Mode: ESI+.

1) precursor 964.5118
115.0752(100) C6H11O2+
101.0595(59) C5H9O2+
301.1645(58) C15H25O6+
187.0966(55) C9H15O4+
183.1017(36) C10H15O3+
255.1592(33) C14H23O4+
201.1121(33) C10H17O4+
111.0440(27) C6H7O2+
315.1801(24) C16H27O6+
129.0549(19) C6H9O3+
287.1483(19) C14H23O6+
169.0858(15) C9H13O3+
387.2010(14) C19H31O8+
501.2706(11) C25H41O10+
373.1850(10) C18H29O8+
487.2530(7) C24H39O10+
227.1293(6)
441.2501(5)
374.1885(5)
ID: Best ion formula, uncertain: C46H78NO20+. Retention 11.7 min.

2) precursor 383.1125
149.0233(100) C8H5O3+
383.1124(16) C21H19O7+ precursor
297.0390(16) C16H9O6+
217.0858(15) C13H13O3+
235.0961(5) C13H15O4+
ID: Best ion formula, uncertain: C21H19O7+. Retention 11.9 min.

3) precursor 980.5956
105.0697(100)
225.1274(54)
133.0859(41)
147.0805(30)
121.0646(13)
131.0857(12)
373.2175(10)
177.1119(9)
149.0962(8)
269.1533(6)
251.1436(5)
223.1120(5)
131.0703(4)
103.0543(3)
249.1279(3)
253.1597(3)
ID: Fragments with one fitting formula: 149.0962 C10H13O+, 133.0859 C6H13O3+, 131.0857 C10H11+, 121.0646 C8H9O+, 105.0697 C8H9+. Commonly read as 133.0859 (polyethylene glycol unit), though other structures fit. Retention 12.0 min.

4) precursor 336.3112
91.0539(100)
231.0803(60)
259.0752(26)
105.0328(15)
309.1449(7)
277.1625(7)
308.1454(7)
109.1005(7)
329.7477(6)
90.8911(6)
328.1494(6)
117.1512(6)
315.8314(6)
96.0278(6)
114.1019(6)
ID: Fragments with one fitting formula: 114.1019 C5H12N3+, 109.1005 C8H13+, 91.0539 C7H7+. Commonly read as 91.0539 (benzyl or tropylium), though other structures fit. Retention 12.0 min.

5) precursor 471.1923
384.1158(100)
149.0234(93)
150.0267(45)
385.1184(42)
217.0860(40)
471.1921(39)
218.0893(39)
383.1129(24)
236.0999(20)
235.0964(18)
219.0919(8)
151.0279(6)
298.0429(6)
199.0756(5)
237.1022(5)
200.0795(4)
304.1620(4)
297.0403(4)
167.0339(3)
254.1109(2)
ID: Formula candidates: C25H28FN2O6+ (score 0.25, explains 91%). Retention 12.0 min.

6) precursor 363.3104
133.0858(100)
195.1225(35) C8H19O5+
177.1121(15)
151.0965(14) C6H15O4+
107.0700(9) C4H11O3+
97.1007(4) C7H13+
111.1172(3)
290.2086(2)
ID: [M+H]+ of C20H42O5; a weak lead is 3,6,9,12-Tetraoxatetracosan-1-ol, CCCCCCCCCCCCOCCOCCOCCOCCO or something close to it. Likely class: Organooxygen compounds. Retention 12.2 min.
Candidates for C20H42O5 [M+H]+, with the chance of each: 3,6,9,12-Tetraoxatetracosan-1-ol, CCCCCCCCCCCCOCCOCCOCCOCCO (0.51) | 2-[2-[2-[2-(10-methylundecoxy)ethoxy]ethoxy]ethoxy]ethanol, CC(C)CCCCCCCCCOCCOCCOCCOCCO (0.04) | something else (0.45)

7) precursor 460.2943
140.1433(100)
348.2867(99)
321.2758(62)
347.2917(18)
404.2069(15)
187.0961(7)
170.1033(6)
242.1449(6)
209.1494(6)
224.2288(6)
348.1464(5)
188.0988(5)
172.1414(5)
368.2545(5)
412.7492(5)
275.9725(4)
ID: Fragments with one fitting formula: 170.1033 C6H12N5O+, 140.1433 C9H18N+. Retention 12.2 min.

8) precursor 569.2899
135.0804(100) C9H11O+
325.1798(27) C21H25O3+
285.1486(26) C18H21O3+
173.0961(12) C12H13O+
133.0649(9) C9H9O+
107.0490(7) C7H7O+
191.1068(3)
569.2903(2) C36H41O6+ precursor
ID: [M+H]+ of C36H40O6; a weak lead is CC(C)(c1ccc(O)cc1)c1ccc(OCC(O)COc2ccc(C(C)(C)c3ccc(OCC4CO4)cc3)cc2)cc1 or something close to it. Retention 12.2 min.
Candidates for C36H40O6 [M+H]+, with the chance of each: CC1(C)c2ccc(cc2)OCC(O)COc2ccc(cc2)C(C)(C)c2ccc(cc2)OCC(O)COc2ccc1cc2 (0.30) | CC(C)(c1ccc(O)cc1)c1ccc(OCC(O)COc2ccc(C(C)(C)c3ccc(OCC4CO4)cc3)cc2)cc1 (0.25) | something else (0.45)

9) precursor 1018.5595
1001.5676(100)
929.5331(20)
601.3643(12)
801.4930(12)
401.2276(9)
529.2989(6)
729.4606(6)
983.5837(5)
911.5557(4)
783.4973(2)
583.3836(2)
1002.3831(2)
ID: Best ion formula, uncertain: C50H84NO20+. This scan alone may not settle the call. Much of the strong signal is not assigned to this ion. Retention 12.4 min.

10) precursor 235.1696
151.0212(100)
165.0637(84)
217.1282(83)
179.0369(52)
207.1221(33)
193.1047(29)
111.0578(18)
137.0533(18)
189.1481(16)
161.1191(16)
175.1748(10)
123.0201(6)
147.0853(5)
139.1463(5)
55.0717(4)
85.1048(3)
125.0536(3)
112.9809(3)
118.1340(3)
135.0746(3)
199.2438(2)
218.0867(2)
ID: Best ion formula, uncertain: C15H23O2+. This scan alone may not settle the call. Much of the strong signal is not assigned to this ion. Retention 12.4 min.

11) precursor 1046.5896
201.1123(100) C10H17O4+
183.1015(41) C10H15O3+
111.0439(36) C6H7O2+
129.0546(34) C6H9O3+
401.2168(25) C20H33O8+
255.1593(24) C14H23O4+
329.1594(16) C16H25O7+
311.1491(10) C16H23O6+
101.0595(7) C5H9O2+
383.2080(6)
147.0652(5) C6H11O4+
511.2546(4)
601.3185(3)
221.0802(3)
293.1379(2)
ID: C52H88NO20+; most likely C52H84O20 as [M+NH4]+. No structure assigned. Retention 12.5 min.

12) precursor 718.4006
183.1016(100) C10H15O3+
255.1592(90) C14H23O4+
115.0752(80) C6H11O2+
241.1434(69) C13H21O4+
201.1123(66) C10H17O4+
187.0966(65) C9H15O4+
301.1644(64) C15H25O6+
101.0595(54) C5H9O2+
111.0440(40) C6H7O2+
129.0546(36) C6H9O3+
387.2014(21) C19H31O8+
315.1802(18) C16H27O6+
441.2482(10) C23H37O8+
169.0860(7) C9H13O3+
147.0651(5) C6H11O4+
501.2694(4) C25H41O10+
401.2162(3)
105.0699(3)
259.1537(3)
133.0856(2)
147.0802(2)
ID: Best ion formula, uncertain: C35H60NO14+. Retention 12.6 min.
Candidates for C35H56O14 [M+NH4]+, with the chance of each: O=C1CCCCOC(=O)CCCCC(=O)OCCCCOC(=O)CCCCC(=O)OCCCCOC(=O)CCCCC(=O)OCCCCO1 (in silico) (0.09) | CCC1CC(=O)OC(CC)CC(=O)OC(CC)CC(=O)OC(CC)CC(=O)OC(CC)CC(=O)OC(CC)CC(=O)OC(CC)CC(=O)O1 (0.05) | something else (0.86)

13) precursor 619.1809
149.0233(100) C8H5O3+
193.0495(63) C10H9O4+
619.1801(39) C33H31O12+ precursor
533.1075(29) C28H21O11+
341.0651(14) C18H13O7+
385.0917(13) C20H17O8+
359.0756(13) C18H15O8+
217.0859(13) C13H13O3+
199.0754(9) C13H11O2+
453.1547(6) C25H25O8+
261.1118(5) C15H17O4+
343.0810(3)
177.0546(2)
325.0712(2)
ID: Best ion formula, uncertain: C33H31O12+. Another ion of the same compound would help confirm this. Retention 12.7 min.

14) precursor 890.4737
241.1433(100) C13H21O4+
187.0965(96) C9H15O4+
101.0594(66) C5H9O2+
287.1488(48) C14H23O6+
111.0439(40) C6H7O2+
183.1015(33) C10H15O3+
301.1643(32) C15H25O6+
373.1853(31) C18H29O8+
169.0860(30) C9H13O3+
201.1123(23) C10H17O4+
227.1277(22) C12H19O4+
129.0545(20) C6H9O3+
427.2328(19) C22H35O8+
255.1591(18) C14H23O4+
115.0752(18) C6H11O2+
387.2016(15) C19H31O8+
487.2541(9) C24H39O10+
473.2374(7) C23H37O10+
441.2454(3)
369.1895(3)
245.1383(2)
355.1765(2)
ID: Best ion formula, uncertain: C43H72NO18+. Retention 12.8 min.

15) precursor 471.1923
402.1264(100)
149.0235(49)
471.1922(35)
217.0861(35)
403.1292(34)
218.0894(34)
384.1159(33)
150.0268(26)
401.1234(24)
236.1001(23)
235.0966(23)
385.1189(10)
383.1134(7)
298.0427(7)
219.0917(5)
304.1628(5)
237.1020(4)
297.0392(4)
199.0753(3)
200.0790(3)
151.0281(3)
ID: Formula candidates: C25H28FN2O6+ (score 0.24, explains 87%). Retention 13.3 min.

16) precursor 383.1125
235.0965(100) C13H15O4+
149.0234(91) C8H5O3+
297.0393(51) C16H9O6+
383.1122(21) C21H19O7+ precursor
217.0860(4) C13H13O3+
167.0337(4)
269.0453(3)
ID: Best ion formula, uncertain: C21H19O7+. Retention 13.3 min.

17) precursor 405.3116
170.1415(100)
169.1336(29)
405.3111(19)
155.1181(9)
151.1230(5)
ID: Formula candidates: C24H41N2O3+ (score 0.80, explains 100%). The first would be C24H40N2O3 as [M+H]+. Under C24H41N2O3+: fragments: 169.1336 C9H17N2O+, 155.1181 C8H15N2O+, 151.1230 C9H15N2+. Retention 13.3 min.

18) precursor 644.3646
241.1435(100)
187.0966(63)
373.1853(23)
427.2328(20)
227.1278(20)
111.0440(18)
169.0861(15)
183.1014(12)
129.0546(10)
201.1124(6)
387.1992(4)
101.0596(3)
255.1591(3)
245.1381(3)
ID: Formula candidates: C32H54NO12+ (score 0.64, explains 95%). The first would be C32H50O12 as [M+NH4]+. Under C32H54NO12+: peaks explained: 427.2328 C22H35O8+, 373.1853 C18H29O8+, 241.1435 C13H21O4+, 227.1278 C12H19O4+, 201.1124 C10H17O4+, 187.0966 C9H15O4+, 183.1014 C10H15O3+, 169.0861 C9H13O3+, 129.0546 C6H9O3+, 111.0440 C6H7O2+. Retention 13.3 min.

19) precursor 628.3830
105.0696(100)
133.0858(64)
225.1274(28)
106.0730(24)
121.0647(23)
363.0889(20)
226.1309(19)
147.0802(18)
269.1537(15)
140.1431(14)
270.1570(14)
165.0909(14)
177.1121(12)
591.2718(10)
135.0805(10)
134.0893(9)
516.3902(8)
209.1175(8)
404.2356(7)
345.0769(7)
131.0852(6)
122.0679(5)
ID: Fragments with one fitting formula: 140.1431 C9H18N+, 135.0805 C9H11O+, 133.0858 C6H13O3+, 131.0852 C10H11+, 121.0647 C8H9O+, 105.0696 C8H9+. Commonly read as 133.0858 (polyethylene glycol unit), though other structures fit. Retention 13.4 min.

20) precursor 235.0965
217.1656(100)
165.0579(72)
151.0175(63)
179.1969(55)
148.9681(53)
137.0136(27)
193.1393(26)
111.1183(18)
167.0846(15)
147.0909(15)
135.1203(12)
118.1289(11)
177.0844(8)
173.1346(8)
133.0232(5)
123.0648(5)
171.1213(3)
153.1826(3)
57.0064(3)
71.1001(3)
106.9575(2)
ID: Ion formula C13H15O4+; adduct and structure open. This scan alone may not settle the call. Much of the strong signal is not assigned to this ion. Retention 13.6 min.

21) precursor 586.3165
135.0804(100) C9H11O+
191.1067(61) C12H15O2+
419.2217(17) C27H31O4+
107.0490(7) C7H7O+
325.1798(6) C21H25O3+
267.1380(5) C18H19O2+
475.2481(4)
161.0962(4)
173.0960(3)
133.0649(2)
ID: [M+NH4]+ of C36H40O6; best candidate, uncertain: CC(C)(c1ccc(O)cc1)c1ccc(OCC(O)COc2ccc(C(C)(C)c3ccc(OCC4CO4)cc3)cc2)cc1. Likely class: Benzene and substituted derivatives. Retention 13.7 min.
Candidates for C36H40O6 [M+NH4]+, with the chance of each: CC(C)(c1ccc(O)cc1)c1ccc(OCC(O)COc2ccc(C(C)(C)c3ccc(OCC4CO4)cc3)cc2)cc1 (0.57) | CC1(C)c2ccc(cc2)OCC(O)COc2ccc(cc2)C(C)(C)c2ccc(cc2)OCC(O)COc2ccc1cc2 (0.12) | something else (0.31)

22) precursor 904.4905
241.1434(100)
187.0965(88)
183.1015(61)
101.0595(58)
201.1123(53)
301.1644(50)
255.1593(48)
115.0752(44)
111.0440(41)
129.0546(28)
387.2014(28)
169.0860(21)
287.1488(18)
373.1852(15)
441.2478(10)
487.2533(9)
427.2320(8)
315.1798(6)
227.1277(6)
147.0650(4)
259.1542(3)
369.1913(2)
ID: Fragments with one fitting formula: 129.0546 C6H9O3+, 115.0752 C6H11O2+, 111.0440 C6H7O2+, 101.0595 C5H9O2+. Retention 13.7 min.

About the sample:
Organism: Homo sapiens
Mass spectrometer: LTQ Orbitrap Velos
Sample metadata: treatment: icMERS-CoV infection; time: 12 h; material: primary lung fibroblasts; method: lipidomics LC-MS/MS, positive mode, HSS T3, LTQ Orbitrap Velos
Project: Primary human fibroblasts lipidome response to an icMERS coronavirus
